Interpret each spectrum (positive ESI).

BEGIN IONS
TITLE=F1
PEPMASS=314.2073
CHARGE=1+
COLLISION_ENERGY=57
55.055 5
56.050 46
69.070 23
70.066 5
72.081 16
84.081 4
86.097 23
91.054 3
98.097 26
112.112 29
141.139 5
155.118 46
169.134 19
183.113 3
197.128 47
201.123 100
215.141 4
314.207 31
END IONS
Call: C15H28N3O4+; most likely C15H27N3O4 as [M+H]+. No structure assigned. (p = 0.79). RT 0.7 min.
Fragment ions: 314.207 C15H28N3O4+ (precursor) | 201.123 C9H17N2O3+ (C6H11NO lost) | 197.128 C10H17N2O2+ (C5H11NO2 lost) | 169.134 C9H17N2O+ (C6H11NO3 lost) | 155.118 C8H15N2O+ (C7H13NO3 lost) | 141.139 C8H17N2+ (C7H11NO4 lost) | 112.112 C7H14N+ | 98.097 C6H12N+ | 86.097 C5H12N+ | 72.081 C4H10N+ | 70.066 C4H8N+ | 69.070 C5H9+ | 56.050 C3H6N+ | 55.055 C4H7+

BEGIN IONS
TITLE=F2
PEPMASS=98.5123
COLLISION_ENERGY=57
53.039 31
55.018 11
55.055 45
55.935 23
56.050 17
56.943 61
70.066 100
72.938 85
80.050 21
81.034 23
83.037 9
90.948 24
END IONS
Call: No annotation. The spectrum may be mixed. RT 0.8 min.

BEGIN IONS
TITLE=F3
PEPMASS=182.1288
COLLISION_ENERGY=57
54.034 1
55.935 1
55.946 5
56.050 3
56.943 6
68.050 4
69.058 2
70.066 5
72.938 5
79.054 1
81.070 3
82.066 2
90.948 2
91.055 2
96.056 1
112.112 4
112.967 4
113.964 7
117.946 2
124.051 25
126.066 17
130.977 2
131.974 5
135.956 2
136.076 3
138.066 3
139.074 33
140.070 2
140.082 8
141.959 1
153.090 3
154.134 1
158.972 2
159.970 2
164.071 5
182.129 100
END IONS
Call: C9H16N3O+; most likely C9H15N3O as [M+H]+. No structure assigned. (p = 0.86). RT 0.8 min.
Fragment ions: 182.129 C9H16N3O+ (precursor) | 153.090 C7H11N3O+• | 140.082 C6H10N3O+ (C3H6 lost) | 139.074 C6H9N3O+• | 138.066 C6H8N3O+ (C3H8 lost) | 136.076 C8H10NO+ (CH6N2 lost) | 126.066 C5H8N3O+ (C4H8 lost) | 124.051 C5H6N3O+ (C4H10 lost) | 112.112 C7H14N+ (C2H2N2O lost) | 91.055 C7H7+ (C2H9N3O lost) | 82.066 C5H8N+ (C4H8N2O lost) | 81.070 C6H9+ (C3H7N3O lost) | 70.066 C4H8N+ (C5H8N2O lost) | 68.050 C4H6N+ (C5H10N2O lost) | 56.050 C3H6N+ (C6H10N2O lost)

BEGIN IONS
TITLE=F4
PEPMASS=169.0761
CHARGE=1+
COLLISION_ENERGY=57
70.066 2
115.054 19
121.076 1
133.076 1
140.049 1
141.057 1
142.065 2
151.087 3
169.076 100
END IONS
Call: [M+H]+ of C11H8N2; a weak lead is Norharman, c1ccc2c(c1)[nH]c1cnccc12 or something close to it. Class: Indoles and derivatives. (p = 0.54). RT 0.8 min.
Possible structures for C11H8N2 [M+H]+ (probability): Norharman, c1ccc2c(c1)[nH]c1cnccc12 38% | 5-Carboline, c1ccc2c(c1)[nH]c1ccncc12 4% | none of these 58%
Fragment ions: 169.076 C11H9N2+ (precursor) | 142.065 C10H8N+ (HCN lost) | 115.054 C9H7+ (C2H2N2 lost)

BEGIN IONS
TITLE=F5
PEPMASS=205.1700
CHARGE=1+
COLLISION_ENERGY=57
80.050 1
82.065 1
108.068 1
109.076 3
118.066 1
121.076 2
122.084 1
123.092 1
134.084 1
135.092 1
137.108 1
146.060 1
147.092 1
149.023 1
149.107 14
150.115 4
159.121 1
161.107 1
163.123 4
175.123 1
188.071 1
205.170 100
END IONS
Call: C13H21N2+; most likely C13H20N2 as [M+H]+. No structure assigned. (p = 0.85). RT 0.8 min.
Fragment ions: 205.170 C13H21N2+ (precursor) | 175.123 C11H15N2+ (C2H6 lost) | 163.123 C10H15N2+ (C3H6 lost) | 161.107 C10H13N2+ (C3H8 lost) | 150.115 C9H14N2+• | 149.107 C9H13N2+ (C4H8 lost) | 147.092 C9H11N2+ (C4H10 lost) | 135.092 C8H11N2+ (C5H10 lost) | 121.076 C7H9N2+ (C6H12 lost) | 109.076 C6H9N2+ (C7H12 lost)

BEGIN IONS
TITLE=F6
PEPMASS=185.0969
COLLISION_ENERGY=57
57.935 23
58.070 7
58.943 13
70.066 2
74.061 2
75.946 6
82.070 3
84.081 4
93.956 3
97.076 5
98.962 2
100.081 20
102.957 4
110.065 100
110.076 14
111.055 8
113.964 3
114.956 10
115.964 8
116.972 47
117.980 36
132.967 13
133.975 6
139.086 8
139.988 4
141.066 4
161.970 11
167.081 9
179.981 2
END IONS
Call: Neutral losses: C2H5NO2 to 110.065. The spectrum may be mixed. RT 0.8 min.

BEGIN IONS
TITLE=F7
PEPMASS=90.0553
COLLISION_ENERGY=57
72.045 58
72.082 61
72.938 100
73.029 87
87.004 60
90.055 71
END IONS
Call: Tentative composition C3H8NO2+. Much of the strong signal is not assigned to this ion. RT 0.8 min.

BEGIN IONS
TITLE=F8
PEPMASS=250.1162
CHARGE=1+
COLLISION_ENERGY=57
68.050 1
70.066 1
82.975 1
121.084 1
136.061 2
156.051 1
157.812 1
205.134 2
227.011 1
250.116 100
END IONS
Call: C10H17N3NaO3+; most likely C10H17N3O3 as [M+Na]+. No structure assigned. Class: Carboxylic acids and derivatives. Another ion of the same compound would help confirm this. (p = 0.84). RT 0.8 min.
Fragment ions: 250.116 C10H17N3NaO3+ (precursor) | 70.066 C4H8N+ (C6H9N2NaO3 lost) | 68.050 C4H6N+ (C6H11N2NaO3 lost)

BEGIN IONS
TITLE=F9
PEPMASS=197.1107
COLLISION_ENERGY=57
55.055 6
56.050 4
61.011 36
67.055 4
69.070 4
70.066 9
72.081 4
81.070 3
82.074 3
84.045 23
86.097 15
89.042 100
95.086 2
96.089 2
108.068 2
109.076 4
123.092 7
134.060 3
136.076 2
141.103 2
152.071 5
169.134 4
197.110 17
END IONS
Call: Tentative composition C10H17N2S+. (p = 0.59) The spectrum may be mixed. RT 0.8 min.
Fragment ions: 197.110 C10H17N2S+ (precursor) | 123.092 C7H11N2+ (C3H6S lost) | 89.042 C4H9S+ (C6H8N2 lost) | 86.097 C5H12N+ (C5H5NS lost) | 70.066 C4H8N+ (C6H9NS lost) | 67.055 C5H7+ (C5H10N2S lost) | 61.011 C2H5S+ (C8H12N2 lost) | 55.055 C4H7+ (C6H10N2S lost)

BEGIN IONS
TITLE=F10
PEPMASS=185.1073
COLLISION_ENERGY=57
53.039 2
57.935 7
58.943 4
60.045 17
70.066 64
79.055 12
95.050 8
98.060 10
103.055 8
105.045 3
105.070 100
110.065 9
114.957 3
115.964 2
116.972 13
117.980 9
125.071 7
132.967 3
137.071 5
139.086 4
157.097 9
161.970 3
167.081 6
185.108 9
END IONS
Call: [M]+ of C12H13N2; a weak lead is 1-[(3-methylphenyl)methyl]pyrazin-1-ium, Cc1cccc(C[n+]2ccncc2)c1 or something close to it. (p = 0.52) The spectrum may be mixed. RT 0.9 min.
Possible structures for C12H13N2 [M]+ (probability): 1-[(3-methylphenyl)methyl]pyrazin-1-ium, Cc1cccc(C[n+]2ccncc2)c1 43% | 1-[(4-methylphenyl)methyl]pyrazin-1-ium, Cc1ccc(C[n+]2ccncc2)cc1 14% | 1-[(2-methylphenyl)methyl]pyrazin-1-ium, Cc1ccccc1C[n+]1ccncc1 7% | 1-(2-phenylethyl)pyrazin-1-ium, c1ccc(CC[n+]2ccncc2)cc1 4% | none of these 32%
Fragment ions: 185.108 C12H13N2+ (precursor) | 105.070 C8H9+ (C4H4N2 lost) | 103.055 C8H7+ (C4H6N2 lost) | 79.055 C6H7+ (C6H6N2 lost) | 70.066 C4H8N+ (C8H5N lost)

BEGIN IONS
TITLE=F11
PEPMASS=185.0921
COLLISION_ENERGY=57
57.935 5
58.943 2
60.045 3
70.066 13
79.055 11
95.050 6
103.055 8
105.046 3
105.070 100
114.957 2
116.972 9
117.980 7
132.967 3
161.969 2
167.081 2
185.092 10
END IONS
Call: The ion is C8H13N2O3+. The spectrum may be mixed. RT 0.9 min.

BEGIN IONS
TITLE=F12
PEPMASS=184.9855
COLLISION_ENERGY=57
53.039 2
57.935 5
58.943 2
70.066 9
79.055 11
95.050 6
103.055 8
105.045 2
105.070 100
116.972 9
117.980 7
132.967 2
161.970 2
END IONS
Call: Likely inorganic or metal-containing ion. A better scan would help confirm this. (p = 0.78) The spectrum may be mixed. RT 0.9 min.

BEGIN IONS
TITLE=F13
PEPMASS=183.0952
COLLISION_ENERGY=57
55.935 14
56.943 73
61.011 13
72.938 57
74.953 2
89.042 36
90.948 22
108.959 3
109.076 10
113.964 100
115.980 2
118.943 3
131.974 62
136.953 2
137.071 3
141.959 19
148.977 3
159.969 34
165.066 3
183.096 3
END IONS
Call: Likely inorganic or metal-containing ion. (p = 0.80) The spectrum may be mixed. RT 0.9 min.

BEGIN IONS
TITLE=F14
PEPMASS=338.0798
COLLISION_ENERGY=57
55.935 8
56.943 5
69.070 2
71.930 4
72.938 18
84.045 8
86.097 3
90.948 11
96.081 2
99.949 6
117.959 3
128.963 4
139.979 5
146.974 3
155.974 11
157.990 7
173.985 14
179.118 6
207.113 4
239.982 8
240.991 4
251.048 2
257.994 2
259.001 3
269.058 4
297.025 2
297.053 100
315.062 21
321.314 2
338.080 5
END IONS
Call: Probably not a sample metabolite as such: iron adduct ion, FeC13H20N3O4+. (p = 0.61). RT 0.9 min.

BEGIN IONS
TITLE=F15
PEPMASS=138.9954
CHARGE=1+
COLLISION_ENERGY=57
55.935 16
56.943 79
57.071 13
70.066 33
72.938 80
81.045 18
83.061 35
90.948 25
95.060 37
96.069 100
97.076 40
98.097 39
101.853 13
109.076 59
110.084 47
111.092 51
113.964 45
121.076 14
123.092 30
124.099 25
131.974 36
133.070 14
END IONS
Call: Likely inorganic or metal-containing ion. (p = 0.80). RT 0.9 min.

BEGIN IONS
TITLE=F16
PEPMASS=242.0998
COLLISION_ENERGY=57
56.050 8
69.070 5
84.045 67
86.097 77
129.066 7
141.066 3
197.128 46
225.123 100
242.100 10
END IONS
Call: The ion is C9H17NNaO5+. Another ion of the same compound would help confirm this. The spectrum may be mixed. RT 0.9 min.

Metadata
Instrument: Thermo Q Exactive HF hybrid Orbitrap
Preparation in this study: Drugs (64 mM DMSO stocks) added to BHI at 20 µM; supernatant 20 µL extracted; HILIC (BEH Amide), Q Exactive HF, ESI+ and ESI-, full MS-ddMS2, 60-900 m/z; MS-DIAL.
Run details: run type: medium control; material: bacterial growth medium; medium: Brain Heart Infusion; dose: 20 µM; treatment: Alosetronmonohydrochloride
Dataset: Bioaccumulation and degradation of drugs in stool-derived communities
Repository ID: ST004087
